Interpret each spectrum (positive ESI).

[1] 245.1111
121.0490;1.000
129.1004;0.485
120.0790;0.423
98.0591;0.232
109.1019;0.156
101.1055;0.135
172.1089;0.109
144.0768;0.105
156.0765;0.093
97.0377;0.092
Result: Small ions: 101.1055 C5H13N2+. Tentative formulas, best first: C10H17N2O5+ (87% of fragment height). Retention 338 s.

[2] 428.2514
129.1008;1.000 (C6H13N2O+)
116.0686;0.584 (C5H10NO2+)
229.1537;0.536 (C11H21N2O3+)
120.0796;0.342 (C8H10N+)
298.1758;0.304
263.1408;0.267
197.1298;0.261 (C15H17+)
171.1130;0.241 (C8H15N2O2+)
280.1655;0.240
110.0695;0.203 (C5H8N3+)
Result: Ion formula probably C19H34N5O6+. The call may need more than this one scan. (p = 0.62). Retention 356 s.

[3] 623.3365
229.1543;1.000
116.0689;0.406 (C5H10NO2+)
230.1134;0.389
140.0801;0.275 (C6H10N3O+)
212.1029;0.261
211.1441;0.252
244.1296;0.244
129.1004;0.239 (C6H13N2O+)
120.0797;0.222 (C8H10N+)
183.1486;0.216 (C10H19N2O+)
Result: Ion C29H47N6O9+, likely [M+H]+ of C29H46N6O9; structure open. This scan alone may not settle the call. (p = 0.74). Retention 367 s.

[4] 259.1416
217.0963;1.000 (C12H13N2O2+)
129.1000;0.667 (C6H13N2O+)
245.0738;0.646
259.1435;0.605 (C15H19N2O2+ precursor)
123.0537;0.539 (C6H7N2O+)
98.0948;0.473 (C6H12N+)
190.0620;0.420
111.0877;0.362
105.0682;0.342 (C8H9+)
156.0800;0.288 (C11H10N+)
Result: Likely lumizinone A, CC(C)Cc1ncc(Cc2ccc(O)cc2)[nH]c1=O (C15H18N2O2, [M+H]+). This scan alone may not settle the call. (p = 0.75). Retention 357 s.
Chance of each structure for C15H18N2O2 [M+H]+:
- 75% lumizinone A, CC(C)Cc1ncc(Cc2ccc(O)cc2)[nH]c1=O
- 25% other

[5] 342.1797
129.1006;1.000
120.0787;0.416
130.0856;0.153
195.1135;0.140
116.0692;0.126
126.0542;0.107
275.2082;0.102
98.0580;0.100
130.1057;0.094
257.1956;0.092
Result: Tentative formulas, best first: C19H24N3O3+ (80% of fragment height). Top candidate: [M+H]+ of C19H23N3O3. If C19H24N3O3+: fragments: 195.1135 C15H15+, 130.0856 C6H12NO2+, 129.1006 C6H13N2O+, 126.0542 C6H8NO2+, 120.0787 C8H10N+, 116.0692 C5H10NO2+, 98.0580 C5H8NO+. Retention 364 s.

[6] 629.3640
328.2226;1.000
183.1486;0.527 (C10H19N2O+)
229.1539;0.525
155.0804;0.462 (C7H11N2O2+)
211.1439;0.442
629.3661;0.363 (C32H49N6O7+ precursor)
217.1335;0.289 (C13H17N2O+)
127.0849;0.224 (C6H11N2O+)
625.2476;0.200
230.1139;0.196
Result: [M+H]+ of C32H48N6O7; a weak lead is CCC(C)C(NC(=O)C1CCCN1C(=O)C(Cc1ccccc1)NC(=O)C1CCCN1C(=O)CN)C(=O)NC(C(=O)O)C(C)C or something close to it. Class: Polypeptides. (p = 0.51). Retention 346 s.
Chance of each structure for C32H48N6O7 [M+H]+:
- 33% CCC(C)C(NC(=O)C1CCCN1C(=O)C(Cc1ccccc1)NC(=O)C1CCCN1C(=O)CN)C(=O)NC(C(=O)O)C(C)C
- 4% CC(C)CC(NC(=O)C1CCCN1C(=O)C(Cc1ccccc1)NC(=O)C1CCCN1C(=O)CN)C(=O)NC(C(=O)O)C(C)C (in silico)
- 63% other

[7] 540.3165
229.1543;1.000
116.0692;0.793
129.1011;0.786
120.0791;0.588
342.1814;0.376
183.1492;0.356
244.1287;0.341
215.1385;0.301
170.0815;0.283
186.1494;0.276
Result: Small ions: 116.0692 C5H10NO2+. Retention 365 s.

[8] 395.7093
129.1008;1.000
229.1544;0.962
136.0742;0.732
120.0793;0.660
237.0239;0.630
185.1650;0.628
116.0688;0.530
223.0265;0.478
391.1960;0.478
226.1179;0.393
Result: Small ions: 116.0688 C5H10NO2+. Retention 346 s.

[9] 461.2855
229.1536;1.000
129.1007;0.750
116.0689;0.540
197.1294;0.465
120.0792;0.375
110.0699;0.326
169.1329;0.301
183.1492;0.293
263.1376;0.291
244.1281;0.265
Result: Small ions: 116.0689 C5H10NO2+. Retention 333 s.

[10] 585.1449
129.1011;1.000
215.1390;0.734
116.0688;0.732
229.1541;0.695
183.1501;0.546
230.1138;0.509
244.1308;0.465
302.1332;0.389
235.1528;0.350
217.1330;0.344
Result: Small ions: 116.0688 C5H10NO2+. Retention 347 s.

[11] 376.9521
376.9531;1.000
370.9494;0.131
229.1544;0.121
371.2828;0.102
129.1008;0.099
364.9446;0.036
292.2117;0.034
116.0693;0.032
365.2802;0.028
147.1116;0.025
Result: Small ions: 116.0693 C5H10NO2+. Retention 363 s.

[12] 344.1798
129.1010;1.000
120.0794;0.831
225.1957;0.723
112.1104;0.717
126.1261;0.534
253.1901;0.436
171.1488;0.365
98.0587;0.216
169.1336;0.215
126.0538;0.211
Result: Small ions: 169.1336 C9H17N2O+, 126.1261 C8H16N+, 112.1104 C7H14N+. Tentative formulas, best first: C15H26N3O6+ (97% of fragment height). Retention 360 s.

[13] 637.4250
229.1543;1.000
169.1336;0.306 (C9H17N2O+)
310.2119;0.290
197.1283;0.272 (C10H17N2O2+)
425.2756;0.242 (C21H37N4O5+)
409.2806;0.241 (C21H37N4O4+)
213.1600;0.214
185.1647;0.114 (C10H21N2O+)
230.1579;0.113
285.2176;0.112
Result: Ion C32H57N6O7+, likely [M+H]+ of C32H56N6O7; structure open. (p = 0.84). Retention 349 s.

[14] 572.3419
473.2755;1.000 (C25H37N4O5+)
197.1281;0.613 (C10H17N2O2+)
169.1335;0.535 (C9H17N2O+)
572.3447;0.501 (C30H46N5O6+ precursor)
302.1504;0.387
376.2225;0.343
474.2784;0.235
217.1331;0.222 (C13H17N2O+)
362.2069;0.220
245.1282;0.191
Result: [M+H]+ of C30H45N5O6; a weak lead is CC(C)CC(NC(=O)C(Cc1ccccc1)NC(=O)C1CCCN1C(=O)C1CCCN1C(=O)C(N)C(C)C)C(=O)O or something close to it. Class: Polypeptides. (p = 0.53). Retention 345 s.
Chance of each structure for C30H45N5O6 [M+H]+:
- 53% CC(C)CC(NC(=O)C(Cc1ccccc1)NC(=O)C1CCCN1C(=O)C1CCCN1C(=O)C(N)C(C)C)C(=O)O
- 5% CCC(C)C(NC(=O)C(Cc1ccccc1)NC(=O)C1CCCN1C(=O)C1CCCN1C(=O)C(N)C(C)C)C(=O)O (in silico)
- 42% other

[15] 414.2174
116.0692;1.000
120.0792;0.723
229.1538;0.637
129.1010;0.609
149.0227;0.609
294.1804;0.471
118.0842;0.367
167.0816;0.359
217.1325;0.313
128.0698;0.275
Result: Small ions: 118.0842 C5H12NO2+, 116.0692 C5H10NO2+. Tentative formulas, best first: C23H32N3O2S+ (88% of fragment height). Retention 338 s.

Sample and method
Organism: Xenorhabdus
Acquired on: impact
Preparation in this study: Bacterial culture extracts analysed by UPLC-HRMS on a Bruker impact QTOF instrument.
Dataset: Xenorhabdus Photorhabdus GoetheUni
